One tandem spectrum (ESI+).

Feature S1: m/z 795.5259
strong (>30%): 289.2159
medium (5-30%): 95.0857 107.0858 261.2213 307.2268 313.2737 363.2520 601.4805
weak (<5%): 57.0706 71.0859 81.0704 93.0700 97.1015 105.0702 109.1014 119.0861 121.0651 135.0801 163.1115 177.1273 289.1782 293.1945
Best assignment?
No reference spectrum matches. No formula scored well. Low-mass fragments fit 107.0858 C8H11+, 95.0857 C7H11+. tR 12.8 min.

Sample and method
Species: Pleurocapsa sp. PCC 7327
Mass spectrometer: Q Exactive HF
Material: cell pellet
Method: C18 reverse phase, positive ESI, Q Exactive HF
Extract: methanol-water (4:1)
Title: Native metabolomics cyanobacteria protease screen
